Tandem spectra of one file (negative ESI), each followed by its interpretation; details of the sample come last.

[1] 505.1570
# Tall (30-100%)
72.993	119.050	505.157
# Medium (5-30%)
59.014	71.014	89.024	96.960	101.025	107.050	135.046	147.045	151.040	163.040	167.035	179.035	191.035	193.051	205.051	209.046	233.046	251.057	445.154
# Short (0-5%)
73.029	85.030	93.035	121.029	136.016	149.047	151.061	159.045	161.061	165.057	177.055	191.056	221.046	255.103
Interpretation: Candidate ion formulas, none certain: C21H29O14- 0.78; C22H33O9S2- 0.10. Under C21H29O14-: main product ions: 255.103 C16H15O3-, 251.057 C12H11O6-, 233.046 C12H9O5-, 221.046 C11H9O5-, 209.046 C10H9O5-, 205.051 C11H9O4-, 193.051 C10H9O4-, 191.056 C7H11O6-, 191.035 C10H7O4-, 179.035 C9H7O4-, 177.055 C10H9O3-, 167.035 C8H7O4-, 165.057 C9H9O3-, 163.040 C9H7O3-, 161.061 C10H9O2-, 159.045 C10H7O2-, 151.061 C5H11O5-, 151.040 C8H7O3-, 149.047 C5H9O5-, 147.045 C9H7O2-, 135.046 C8H7O2-, 121.029 C7H5O2-, 119.050 C8H7O-, 107.050 C7H7O-, 101.025 C4H5O3-, 93.035 C6H5O-, 89.024 C3H5O3-, 85.030 C4H5O2-, 73.029 C3H5O2-, 72.993 C2HO3-, 71.014 C3H3O2-, 59.014 C2H3O2-. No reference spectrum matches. Collision energy 27.5.

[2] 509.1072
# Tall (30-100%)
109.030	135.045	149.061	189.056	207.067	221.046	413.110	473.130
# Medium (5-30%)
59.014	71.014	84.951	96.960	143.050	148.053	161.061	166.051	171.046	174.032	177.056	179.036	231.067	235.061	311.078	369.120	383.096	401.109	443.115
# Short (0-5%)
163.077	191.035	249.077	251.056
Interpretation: Ion C20H26ClO13-, likely [M+Cl]- of C20H26O13; structure open. (p = 0.86). Collision energy 27.5.
Fragment ions: 473.130 C20H25O13- (HCl lost); 413.110 C18H21O11- (C2H5ClO2 lost); 401.109 C17H21O11-; 369.120 C17H21O9-; 311.078 C14H15O8-; 251.056 C12H11O6-; 249.077 C13H13O5-; 235.061 C12H11O5-; 231.067 C13H11O4-; 221.046 C11H9O5-; 207.067 C11H11O4-; 191.035 C10H7O4-; 189.056 C11H9O3-; 179.036 C9H7O4-; 177.056 C10H9O3-; 171.046 C11H7O2-; 163.077 C10H11O2-; 161.061 C10H9O2-; 149.061 C9H9O2-; 143.050 C10H7O-; 135.045 C8H7O2-; 109.030 C6H5O2-; 71.014 C3H3O2-; 59.014 C2H3O2-

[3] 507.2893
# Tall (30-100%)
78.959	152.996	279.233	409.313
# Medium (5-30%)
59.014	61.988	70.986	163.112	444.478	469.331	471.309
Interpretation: Losses from the precursor: H3PO4 to 409.313. Small ions: 59.014 C2H3O2-. Formula: undetermined. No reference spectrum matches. Collision energy 27.5.

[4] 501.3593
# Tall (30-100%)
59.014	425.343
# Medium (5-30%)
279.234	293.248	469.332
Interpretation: Tentative composition C31H49O5-. (p = 0.51). Collision energy 27.5.
Fragment ions: 469.332 C30H45O4- (CH4O lost); 425.343 C29H45O2- (C2H4O3 lost); 293.248 C19H33O2-; 279.234 C18H31O2-; 59.014 C2H3O2-

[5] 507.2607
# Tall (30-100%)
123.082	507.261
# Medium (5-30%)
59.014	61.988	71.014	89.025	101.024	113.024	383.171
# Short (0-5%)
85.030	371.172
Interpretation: Candidate ion formulas, none certain: C27H39O9- 0.62. Top candidate: [M-H]- of C27H40O9. Under C27H39O9-: assigned ions: 383.171 C19H27O8-, 371.172 C18H27O8-, 123.082 C8H11O-, 113.024 C5H5O3-, 101.024 C4H5O3-, 89.025 C3H5O3-, 85.030 C4H5O2-, 71.014 C3H3O2-, 59.014 C2H3O2-. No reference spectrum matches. Collision energy 27.5.

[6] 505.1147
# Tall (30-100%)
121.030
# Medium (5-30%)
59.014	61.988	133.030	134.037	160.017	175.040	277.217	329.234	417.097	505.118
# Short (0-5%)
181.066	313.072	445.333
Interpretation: Candidate ion formulas, none certain: C27H21O10- 0.53. Top candidate: [M-H]- of C27H22O10. Under C27H21O10-: peaks explained: 417.097 C24H17O7-, 313.072 C17H13O6-, 181.066 C13H9O-, 175.040 C10H7O3-, 133.030 C8H5O2-, 121.030 C7H5O2-, 59.014 C2H3O2-. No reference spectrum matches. Collision energy 27.5.

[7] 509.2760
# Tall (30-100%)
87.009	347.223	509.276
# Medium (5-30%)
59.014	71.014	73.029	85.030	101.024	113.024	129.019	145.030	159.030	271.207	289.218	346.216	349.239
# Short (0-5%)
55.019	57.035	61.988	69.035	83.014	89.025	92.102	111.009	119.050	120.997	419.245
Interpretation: Losses from the precursor: C6H10O5 to 347.223. Candidate ion formulas, none certain: C27H41O9- 0.86. Top candidate: [M-H]- of C27H42O9. Under C27H41O9-: fragments: 419.245 C24H35O6-, 349.239 C21H33O4-, 347.223 C21H31O4-, 289.218 C19H29O2-, 271.207 C19H27O-, 159.030 C6H7O5-, 145.030 C9H5O2-, 129.019 C5H5O4-, 119.050 C8H7O-, 113.024 C5H5O3-, 111.009 C5H3O3-, 101.024 C4H5O3-, 89.025 C3H5O3-, 87.009 C3H3O3-, 85.030 C4H5O2-, 83.014 C4H3O2-, 73.029 C3H5O2-, 71.014 C3H3O2-, 69.035 C4H5O-, 59.014 C2H3O2-, 57.035 C3H5O-, 55.019 C3H3O-. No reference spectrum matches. Collision energy 27.5.

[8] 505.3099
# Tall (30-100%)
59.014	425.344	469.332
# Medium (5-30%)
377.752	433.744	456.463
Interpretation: Tentative composition C30H46ClO4-. (p = 0.82). Collision energy 27.5.
Fragment ions: 469.332 C30H45O4- (HCl lost); 425.344 C29H45O2- (CHClO2 lost); 59.014 C2H3O2-

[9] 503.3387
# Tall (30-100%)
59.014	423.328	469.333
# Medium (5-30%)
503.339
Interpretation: Ion C30H47O6-, likely [M-H]- of C30H48O6; structure open. (p = 0.93). Collision energy 27.5.
Fragment ions: 503.339 C30H47O6- precursor; 423.328 C29H43O2- (CH4O4 lost); 59.014 C2H3O2-
Candidates for C30H48O6 [M-H]-, with the chance of each: C=C(C)C(CCC(C)C1CCC2(C)C3C(O)CC4C(C)(C(=O)O)C(O)CCC45CC35CCC12C)OO: 10%; CC(CC=CC(C)(C)OO)C1CCC2(C)C3C(O)CC4C(C)(C(=O)O)C(O)CCC45CC35CCC12C: 7%; something else: 83%

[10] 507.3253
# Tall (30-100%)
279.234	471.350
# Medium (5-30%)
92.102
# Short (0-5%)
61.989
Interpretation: [M+Cl]- of C30H48O4; a weak lead is Maslinic acid, CC1(C)CCC2(C(=O)O)CCC3(C)C(=CCC4C5(C)CC(O)C(O)C(C)(C)C5CCC43C)C2C1 or something close to it. (p = 0.61). Collision energy 27.5.
Fragment ions: 471.350 C30H47O4- (HCl lost); 279.234 C18H31O2-
Candidates for C30H48O4 [M+Cl]-, with the chance of each: Maslinic acid, CC1(C)CCC2(C(=O)O)CCC3(C)C(=CCC4C5(C)CC(O)C(O)C(C)(C)C5CCC43C)C2C1: 42%; Hederagenin, CC1(C)CCC2(C(=O)O)CCC3(C)C(=CCC4C5(C)CCC(O)C(C)(CO)C5CCC43C)C2C1: 16%; Corosolic acid, CC1CCC2(C(=O)O)CCC3(C)C(=CCC4C5(C)CC(O)C(O)C(C)(C)C5CCC43C)C2C1C: 10%; 24-hydroxyursolic acid, CC1CCC2(C(=O)O)CCC3(C)C(=CCC4C5(C)CCC(O)C(C)(CO)C5CCC43C)C2C1C: 5%; something else: 27%

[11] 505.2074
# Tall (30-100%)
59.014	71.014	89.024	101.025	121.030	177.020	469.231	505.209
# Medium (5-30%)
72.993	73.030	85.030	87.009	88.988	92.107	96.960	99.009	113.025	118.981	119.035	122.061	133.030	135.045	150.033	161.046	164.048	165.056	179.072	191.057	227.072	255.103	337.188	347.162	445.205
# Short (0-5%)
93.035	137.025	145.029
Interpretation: Tentative composition C26H33O10-. (p = 0.82). Collision energy 27.5.
Fragment ions: 505.209 C26H33O10- precursor; 255.103 C16H15O3-; 227.072 C14H11O3-; 191.057 C7H11O6-; 179.072 C10H11O3-; 177.020 C9H5O4-; 165.056 C9H9O3-; 164.048 C9H8O3-•; 161.046 C6H9O5-; 150.033 C8H6O3-•; 145.029 C9H5O2-; 137.025 C7H5O3-; 135.045 C8H7O2-; 133.030 C8H5O2-; 121.030 C7H5O2-; 119.035 C4H7O4-; 113.025 C5H5O3-; 101.025 C4H5O3-; 99.009 C4H3O3-; 93.035 C6H5O-; 89.024 C3H5O3-; 88.988 C2HO4-; 87.009 C3H3O3-; 85.030 C4H5O2-; 73.030 C3H5O2-; 72.993 C2HO3-; 71.014 C3H3O2-; 59.014 C2H3O2-

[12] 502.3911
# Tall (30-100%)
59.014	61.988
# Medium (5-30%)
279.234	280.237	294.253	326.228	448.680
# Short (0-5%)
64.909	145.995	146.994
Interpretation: Small ions: 59.014 C2H3O2-. Candidate ion formulas, none certain: C31H52NO4- 0.16. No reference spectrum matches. Collision energy 27.5.

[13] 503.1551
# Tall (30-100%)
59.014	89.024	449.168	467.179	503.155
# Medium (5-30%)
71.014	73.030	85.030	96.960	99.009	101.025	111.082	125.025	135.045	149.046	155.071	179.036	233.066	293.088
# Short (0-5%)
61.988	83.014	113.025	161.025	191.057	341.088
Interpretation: Tentative composition C25H27O11-. (p = 0.80). Collision energy 27.5.
Fragment ions: 503.155 C25H27O11- precursor; 341.088 C15H17O9-; 293.088 C11H17O9-; 233.066 C9H13O7-; 191.057 C7H11O6-; 179.036 C9H7O4-; 161.025 C9H5O3-; 155.071 C8H11O3-; 149.046 C5H9O5-; 135.045 C8H7O2-; 125.025 C6H5O3-; 113.025 C5H5O3-; 111.082 C7H11O-; 101.025 C4H5O3-; 99.009 C4H3O3-; 89.024 C3H5O3-; 85.030 C4H5O2-; 83.014 C4H3O2-; 73.030 C3H5O2-; 71.014 C3H3O2-; 59.014 C2H3O2-

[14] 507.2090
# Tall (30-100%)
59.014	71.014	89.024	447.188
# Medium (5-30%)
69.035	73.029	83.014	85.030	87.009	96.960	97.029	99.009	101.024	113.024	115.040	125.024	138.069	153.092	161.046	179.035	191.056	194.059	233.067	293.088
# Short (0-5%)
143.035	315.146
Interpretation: Tentative composition C22H35O13-. (p = 0.83). Collision energy 27.5.
Fragment ions: 447.188 C20H31O11- (C2H4O2 lost); 315.146 C15H23O7-; 293.088 C11H17O9-; 233.067 C9H13O7-; 194.059 C10H10O4-•; 191.056 C7H11O6-; 179.035 C9H7O4-; 161.046 C6H9O5-; 153.092 C9H13O2-; 143.035 C6H7O4-; 125.024 C6H5O3-; 115.040 C5H7O3-; 113.024 C5H5O3-; 101.024 C4H5O3-; 99.009 C4H3O3-; 97.029 C5H5O2-; 89.024 C3H5O3-; 87.009 C3H3O3-; 85.030 C4H5O2-; 83.014 C4H3O2-; 73.029 C3H5O2-; 71.014 C3H3O2-; 69.035 C4H5O-; 59.014 C2H3O2-

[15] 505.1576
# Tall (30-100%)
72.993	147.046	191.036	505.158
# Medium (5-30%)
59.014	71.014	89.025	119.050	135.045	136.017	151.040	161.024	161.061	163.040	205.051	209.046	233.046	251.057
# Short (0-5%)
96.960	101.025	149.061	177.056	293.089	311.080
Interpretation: Small ions: 101.025 C4H5O3-, 89.025 C3H5O3-, 72.993 C2HO3-, 71.014 C3H3O2-, 59.014 C2H3O2-. Candidate ion formulas, none certain: C21H29O14- 0.41. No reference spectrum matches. Collision energy 27.5.

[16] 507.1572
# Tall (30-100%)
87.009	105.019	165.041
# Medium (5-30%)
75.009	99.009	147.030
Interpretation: Small ions: 147.030 C5H7O5-, 105.019 C3H5O4-, 99.009 C4H3O3-, 87.009 C3H3O3-, 75.009 C2H3O3-. Formula: undetermined. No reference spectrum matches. Collision energy 27.5.

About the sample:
Organism listed for the study: Crataegus pinnatifida
MS platform: Q Exactive
Project: Reference metabolome of Crataegus pinnatifida, several tissues, redundant spectra removed
